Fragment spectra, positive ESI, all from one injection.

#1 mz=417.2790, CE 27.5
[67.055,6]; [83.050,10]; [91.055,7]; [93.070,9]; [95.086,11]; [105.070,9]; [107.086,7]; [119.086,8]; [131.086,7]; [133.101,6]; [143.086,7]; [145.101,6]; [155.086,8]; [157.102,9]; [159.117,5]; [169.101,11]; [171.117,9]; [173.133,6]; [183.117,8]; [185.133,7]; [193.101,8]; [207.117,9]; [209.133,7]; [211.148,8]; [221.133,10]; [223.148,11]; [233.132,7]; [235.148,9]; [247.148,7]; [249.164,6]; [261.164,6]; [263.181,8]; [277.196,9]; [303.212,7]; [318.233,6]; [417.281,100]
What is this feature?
Tentative composition C29H37O2+. Estimated probability 0.56.

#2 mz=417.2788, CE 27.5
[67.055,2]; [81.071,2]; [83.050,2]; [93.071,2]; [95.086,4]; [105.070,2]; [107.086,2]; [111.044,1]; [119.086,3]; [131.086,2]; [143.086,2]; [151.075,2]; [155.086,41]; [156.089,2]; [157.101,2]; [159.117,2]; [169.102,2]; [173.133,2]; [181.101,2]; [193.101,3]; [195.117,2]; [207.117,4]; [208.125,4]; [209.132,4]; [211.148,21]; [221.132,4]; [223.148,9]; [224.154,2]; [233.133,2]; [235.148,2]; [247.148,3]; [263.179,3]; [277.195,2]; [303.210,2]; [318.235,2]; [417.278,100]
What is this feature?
Tentative composition C29H37O2+. Estimated probability 0.56.

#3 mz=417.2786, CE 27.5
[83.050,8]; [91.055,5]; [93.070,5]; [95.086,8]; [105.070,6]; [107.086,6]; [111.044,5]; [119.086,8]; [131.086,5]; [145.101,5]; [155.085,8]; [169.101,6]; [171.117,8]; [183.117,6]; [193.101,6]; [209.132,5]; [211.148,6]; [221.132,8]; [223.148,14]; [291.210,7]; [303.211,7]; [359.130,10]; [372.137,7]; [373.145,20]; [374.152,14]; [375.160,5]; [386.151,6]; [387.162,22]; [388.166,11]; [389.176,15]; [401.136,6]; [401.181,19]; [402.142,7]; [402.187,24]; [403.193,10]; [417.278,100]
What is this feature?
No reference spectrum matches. No confident formula. Low-mass fragments fit 171.117 C13H15+, 119.086 C9H11+, 95.086 C7H11+.

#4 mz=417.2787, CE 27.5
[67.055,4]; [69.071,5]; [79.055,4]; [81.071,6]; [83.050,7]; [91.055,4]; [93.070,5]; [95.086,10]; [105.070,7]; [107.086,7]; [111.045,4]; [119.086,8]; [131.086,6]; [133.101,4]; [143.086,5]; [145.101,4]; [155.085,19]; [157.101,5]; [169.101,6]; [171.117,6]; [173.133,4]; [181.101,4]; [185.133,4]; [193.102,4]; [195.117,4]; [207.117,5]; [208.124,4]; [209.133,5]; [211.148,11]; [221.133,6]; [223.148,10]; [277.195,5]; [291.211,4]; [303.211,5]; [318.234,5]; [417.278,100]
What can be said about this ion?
Tentative composition C29H37O2+. Estimated probability 0.56.

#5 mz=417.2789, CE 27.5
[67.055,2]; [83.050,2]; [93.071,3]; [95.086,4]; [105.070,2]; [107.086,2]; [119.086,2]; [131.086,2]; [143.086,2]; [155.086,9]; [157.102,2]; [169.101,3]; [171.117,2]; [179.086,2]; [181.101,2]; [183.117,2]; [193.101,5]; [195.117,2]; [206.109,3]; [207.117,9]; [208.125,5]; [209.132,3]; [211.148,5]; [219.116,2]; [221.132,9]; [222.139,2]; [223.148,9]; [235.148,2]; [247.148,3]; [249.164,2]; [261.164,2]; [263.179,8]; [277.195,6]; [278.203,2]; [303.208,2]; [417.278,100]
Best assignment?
Tentative composition C29H37O2+. Estimated probability 0.56.

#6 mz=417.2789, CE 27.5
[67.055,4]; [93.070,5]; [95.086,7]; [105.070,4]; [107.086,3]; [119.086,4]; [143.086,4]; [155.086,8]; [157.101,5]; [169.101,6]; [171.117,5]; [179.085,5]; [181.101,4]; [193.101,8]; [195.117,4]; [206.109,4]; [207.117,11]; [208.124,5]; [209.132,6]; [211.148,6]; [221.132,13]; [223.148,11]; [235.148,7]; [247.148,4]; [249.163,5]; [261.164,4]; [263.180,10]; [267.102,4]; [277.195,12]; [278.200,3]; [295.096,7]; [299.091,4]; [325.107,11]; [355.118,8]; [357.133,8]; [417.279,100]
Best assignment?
Tentative composition C29H37O2+. Estimated probability 0.56.

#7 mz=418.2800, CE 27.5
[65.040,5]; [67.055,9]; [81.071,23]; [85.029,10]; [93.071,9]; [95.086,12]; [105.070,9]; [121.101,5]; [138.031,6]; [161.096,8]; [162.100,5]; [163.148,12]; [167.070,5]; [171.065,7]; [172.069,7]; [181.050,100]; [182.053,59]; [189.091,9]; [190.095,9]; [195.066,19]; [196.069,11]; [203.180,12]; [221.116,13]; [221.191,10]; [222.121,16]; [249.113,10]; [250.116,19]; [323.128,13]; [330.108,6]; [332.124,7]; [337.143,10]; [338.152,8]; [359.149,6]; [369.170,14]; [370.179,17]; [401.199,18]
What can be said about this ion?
Tentative composition C21H40NO7+.

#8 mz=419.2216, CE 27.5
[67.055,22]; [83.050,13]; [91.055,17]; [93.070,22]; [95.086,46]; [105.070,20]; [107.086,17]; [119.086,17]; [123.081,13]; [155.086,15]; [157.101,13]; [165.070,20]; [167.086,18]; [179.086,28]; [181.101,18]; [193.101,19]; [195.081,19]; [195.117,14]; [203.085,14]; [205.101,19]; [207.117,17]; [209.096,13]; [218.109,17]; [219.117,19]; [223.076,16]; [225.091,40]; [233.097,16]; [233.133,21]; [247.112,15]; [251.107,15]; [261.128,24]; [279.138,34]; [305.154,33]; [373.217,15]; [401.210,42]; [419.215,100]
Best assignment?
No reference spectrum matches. No confident formula. Losses from the precursor: CH2O2 to 373.217. Low-mass fragments fit 105.070 C8H9+, 95.086 C7H11+, 93.070 C7H9+.

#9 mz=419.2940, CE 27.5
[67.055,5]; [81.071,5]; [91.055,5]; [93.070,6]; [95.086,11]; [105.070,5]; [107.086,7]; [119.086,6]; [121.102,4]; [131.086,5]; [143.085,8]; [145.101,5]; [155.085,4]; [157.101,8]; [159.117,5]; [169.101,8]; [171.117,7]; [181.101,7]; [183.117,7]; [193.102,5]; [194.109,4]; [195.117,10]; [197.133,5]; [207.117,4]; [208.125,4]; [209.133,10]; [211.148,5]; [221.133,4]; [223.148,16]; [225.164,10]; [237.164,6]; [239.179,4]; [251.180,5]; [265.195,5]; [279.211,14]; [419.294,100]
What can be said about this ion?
Tentative composition C29H39O2+. Estimated probability 0.79.

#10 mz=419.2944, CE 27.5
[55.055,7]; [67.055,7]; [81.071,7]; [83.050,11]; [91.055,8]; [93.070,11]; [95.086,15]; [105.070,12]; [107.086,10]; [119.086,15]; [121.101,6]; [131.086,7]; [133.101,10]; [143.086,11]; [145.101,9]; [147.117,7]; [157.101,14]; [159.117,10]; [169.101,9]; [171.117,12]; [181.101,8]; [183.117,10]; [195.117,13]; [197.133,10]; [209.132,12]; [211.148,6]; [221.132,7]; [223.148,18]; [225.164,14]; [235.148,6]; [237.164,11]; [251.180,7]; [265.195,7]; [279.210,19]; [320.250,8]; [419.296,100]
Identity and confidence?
Tentative composition C29H39O2+. Estimated probability 0.79.

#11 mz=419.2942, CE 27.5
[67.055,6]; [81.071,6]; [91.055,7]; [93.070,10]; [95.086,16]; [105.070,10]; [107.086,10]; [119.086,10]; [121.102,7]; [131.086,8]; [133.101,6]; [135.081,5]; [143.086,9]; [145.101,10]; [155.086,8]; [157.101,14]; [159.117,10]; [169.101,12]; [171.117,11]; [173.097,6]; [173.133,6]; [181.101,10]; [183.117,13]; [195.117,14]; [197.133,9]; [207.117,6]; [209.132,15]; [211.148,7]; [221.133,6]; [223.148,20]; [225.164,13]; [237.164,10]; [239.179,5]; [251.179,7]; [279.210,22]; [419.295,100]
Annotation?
Tentative composition C29H39O2+. Estimated probability 0.79.

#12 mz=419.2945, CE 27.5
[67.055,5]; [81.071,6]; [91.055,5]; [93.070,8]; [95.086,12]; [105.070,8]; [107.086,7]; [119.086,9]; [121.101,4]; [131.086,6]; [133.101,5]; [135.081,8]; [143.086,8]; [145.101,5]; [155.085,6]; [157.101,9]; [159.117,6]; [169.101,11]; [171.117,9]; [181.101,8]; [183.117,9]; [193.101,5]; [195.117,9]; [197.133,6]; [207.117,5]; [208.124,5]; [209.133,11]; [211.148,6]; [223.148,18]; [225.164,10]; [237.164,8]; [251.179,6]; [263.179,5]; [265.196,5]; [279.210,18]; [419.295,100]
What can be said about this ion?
Tentative composition C29H39O2+. Estimated probability 0.79.

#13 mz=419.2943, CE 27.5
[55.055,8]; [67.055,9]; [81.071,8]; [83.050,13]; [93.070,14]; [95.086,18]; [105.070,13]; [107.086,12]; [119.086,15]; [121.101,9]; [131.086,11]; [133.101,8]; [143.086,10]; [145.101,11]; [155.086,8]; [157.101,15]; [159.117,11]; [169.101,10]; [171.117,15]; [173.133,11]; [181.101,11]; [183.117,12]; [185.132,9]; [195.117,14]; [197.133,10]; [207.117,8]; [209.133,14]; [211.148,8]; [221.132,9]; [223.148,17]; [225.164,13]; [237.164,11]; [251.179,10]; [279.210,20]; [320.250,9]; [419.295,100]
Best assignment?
Tentative composition C29H39O2+. Estimated probability 0.79.

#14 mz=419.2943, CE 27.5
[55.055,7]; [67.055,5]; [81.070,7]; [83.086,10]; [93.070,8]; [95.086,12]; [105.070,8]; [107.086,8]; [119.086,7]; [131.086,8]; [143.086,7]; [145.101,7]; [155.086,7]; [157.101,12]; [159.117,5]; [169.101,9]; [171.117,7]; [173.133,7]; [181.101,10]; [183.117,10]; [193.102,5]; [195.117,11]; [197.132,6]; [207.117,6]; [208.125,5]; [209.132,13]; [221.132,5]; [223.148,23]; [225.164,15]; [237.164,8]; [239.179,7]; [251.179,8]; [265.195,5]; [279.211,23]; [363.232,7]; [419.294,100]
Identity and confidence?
Tentative composition C29H39O2+. Estimated probability 0.79.

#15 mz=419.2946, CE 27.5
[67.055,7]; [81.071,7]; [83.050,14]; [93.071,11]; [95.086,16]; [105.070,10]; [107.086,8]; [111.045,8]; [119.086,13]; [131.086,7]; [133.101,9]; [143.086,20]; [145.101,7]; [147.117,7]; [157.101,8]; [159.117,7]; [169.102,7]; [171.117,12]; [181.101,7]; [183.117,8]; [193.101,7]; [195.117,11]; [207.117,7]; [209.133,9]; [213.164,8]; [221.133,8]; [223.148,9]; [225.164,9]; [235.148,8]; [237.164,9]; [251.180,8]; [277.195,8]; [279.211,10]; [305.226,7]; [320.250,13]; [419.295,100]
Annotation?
Tentative composition C29H39O2+. Estimated probability 0.77.

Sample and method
Species named by the depositors: Schisandra chinensis
Mass spectrometer: Q Exactive
Project: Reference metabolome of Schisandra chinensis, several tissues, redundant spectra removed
